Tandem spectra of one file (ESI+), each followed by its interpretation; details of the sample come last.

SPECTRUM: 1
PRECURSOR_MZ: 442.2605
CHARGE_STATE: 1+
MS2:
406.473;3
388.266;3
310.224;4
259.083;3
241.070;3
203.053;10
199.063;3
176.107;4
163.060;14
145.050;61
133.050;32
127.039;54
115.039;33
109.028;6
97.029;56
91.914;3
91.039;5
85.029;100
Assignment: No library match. Ranked ion formulas (unconfirmed): C23H40NO5S+ 0.09. Low-mass fragments fit 127.039 C6H7O3+, 115.039 C5H7O3+, 97.029 C5H5O2+, 85.029 C4H5O2+. tR 179 s.

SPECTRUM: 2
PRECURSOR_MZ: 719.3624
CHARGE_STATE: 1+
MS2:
719.362;100 [precursor]
631.308;12 [C32H48NaO11+ (C4H8O2 lost)]
596.522;3
485.361;3
445.369;2 [C29H49O3+]
351.143;15
271.096;2 [C16H15O4+]
191.070;2 [C11H11O3+]
93.008;2
85.995;2
Assignment: Tentatively CC1(C)C(=O)C(OC2OC(CO)C(O)C(O)C2O)CC2C1=CCC1C2(C)C(=O)CC2(C)C(C(C)(O)C(=O)CC(O)C(C)(C)O)C(O)CC12C or a related isomer (C36H56O13, [M+Na]+). tR 179 s.
Candidates for C36H56O13 [M+Na]+, with the chance of each: CC1(C)C(=O)C(OC2OC(CO)C(O)C(O)C2O)CC2C1=CCC1C2(C)C(=O)CC2(C)C(C(C)(O)C(=O)CC(O)C(C)(C)O)C(O)CC12C (58%) | none of these (42%)

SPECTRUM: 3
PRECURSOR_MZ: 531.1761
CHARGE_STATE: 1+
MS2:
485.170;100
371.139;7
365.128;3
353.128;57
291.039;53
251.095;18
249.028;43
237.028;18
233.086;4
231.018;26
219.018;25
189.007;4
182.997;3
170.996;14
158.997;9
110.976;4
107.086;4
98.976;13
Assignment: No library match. Ranked ion formulas (unconfirmed): C21H31N4O10S+ 0.09. Losses from the precursor: CH2O2 to 485.170. tR 185 s.

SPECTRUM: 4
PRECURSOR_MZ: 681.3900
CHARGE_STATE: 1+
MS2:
501.321;26 [C30H45O6+]
484.312;16
483.311;60 [C30H43O5+]
465.301;19
189.128;14 [C13H17O+]
187.112;5 [C13H15O+]
182.081;8
175.112;5 [C12H15O+]
173.096;9 [C12H13O+]
167.107;24 [C10H15O2+]
149.097;14 [C10H13O+]
147.117;9 [C11H15+]
145.101;9 [C11H13+]
141.091;9 [C8H13O2+]
123.081;11 [C8H11O+]
121.028;9 [C7H5O2+]
113.096;100 [C7H13O+]
95.086;23 [C7H11+]
Assignment: Tentatively CC(C)(O)CCC(=O)C(C)(O)C1C(O)CC2(C)C3CC=C4C(CC(OC5OC(CO)C(O)C(O)C5O)C(=O)C4(C)C)C3(C)C(=O)CC12C or a related isomer (C36H56O12, [M+H]+). Class: Steroids and steroid derivatives. tR 191 s.

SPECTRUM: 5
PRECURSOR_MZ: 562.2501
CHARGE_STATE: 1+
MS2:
355.140;7 [C17H23O8+]
337.128;10 [C17H21O7+]
233.118;63 [C14H17O3+]
215.107;100 [C14H15O2+]
205.123;19 [C13H17O2+]
197.096;19 [C14H13O+]
187.112;54 [C13H15O+]
173.096;93 [C12H13O+]
169.101;6 [C13H13+]
159.117;12 [C12H15+]
159.081;8 [C11H11O+]
145.101;30 [C11H13+]
143.071;7 [C7H11O3+]
133.065;26 [C9H9O+]
125.060;9 [C7H9O2+]
121.065;23 [C8H9O+]
105.070;19 [C8H9+]
97.065;6 [C6H9O+]
Assignment: Likely formula C25H36O13 ([M+NH4]+, ion C25H40NO13+). tR 198 s.

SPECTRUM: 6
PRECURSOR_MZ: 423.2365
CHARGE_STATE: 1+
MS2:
423.236;100 [precursor]
341.286;1
243.173;1
203.053;53 [C6H12NaO6+]
201.037;11 [C6H10NaO6+]
189.163;1
173.132;3 [C13H17+]
161.133;3 [C12H17+]
147.117;1
135.117;1
121.101;1
119.086;1
109.101;3 [C8H13+]
107.086;3 [C8H11+]
95.086;3 [C7H11+]
Assignment: Likely formula C21H36O7 ([M+Na]+, ion C21H36NaO7+). tR 198 s.

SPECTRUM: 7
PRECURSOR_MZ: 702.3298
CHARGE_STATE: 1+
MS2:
702.331;53 [precursor]
642.305;8 [C33H49NNaO8S+ (C2H4O2 lost)]
573.488;11
523.303;100
521.289;27
435.307;6
331.850;6
228.945;6
211.125;5
139.969;5
Assignment: Tentative composition C35H53NNaO10S+. tR 206 s.

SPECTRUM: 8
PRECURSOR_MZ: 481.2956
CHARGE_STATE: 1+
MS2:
481.295;100 [precursor]
463.288;32
421.274;15 [C28H37O3+ (C2H4O2 lost)]
265.195;8 [C20H25+]
223.149;8 [C17H19+]
189.127;32 [C13H17O+]
175.112;14 [C12H15O+]
161.133;13 [C12H17+]
159.117;18 [C12H15+]
157.101;7 [C12H13+]
147.117;31 [C11H15+]
145.101;12 [C11H13+]
123.081;16 [C8H11O+]
111.081;12 [C7H11O+]
105.070;8 [C8H9+]
97.065;20 [C6H9O+]
95.086;13 [C7H11+]
95.049;52 [C6H7O+]
Assignment: Likely Cucurbitacin D, CC(C)(O)C=CC(=O)C(C)(O)C1C(O)CC2(C)C3CC=C4C(CC(O)C(=O)C4(C)C)C3(C)C(=O)CC12C or a close isomer (C30H44O7, [M+H-2H2O]+). Class: Steroids and steroid derivatives. tR 263 s.
Candidates, with the chance of each: Cucurbitacin D, CC(C)(O)C=CC(=O)C(C)(O)C1C(O)CC2(C)C3CC=C4C(CC(O)C(=O)C4(C)C)C3(C)C(=O)CC12C as [M+H-2H2O]+ (18%) | C=C(C)C=CC(=O)C(C)(O)C1C(O)CC2(C)C3CC=C4C(CC(O)C(=O)C4(C)C)C3(C)C(=O)CC12C as [M+H-H2O]+ (13%) | none of these (69%)

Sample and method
Organism: Cucumis melo
Mass spectrometer: q-exactive
Treatment: seed bacterization with Bacillus subtilis 3610
Material: stem
Time: 45 days plant
Project: Bacterized plants 2 - control and 3610
Accession: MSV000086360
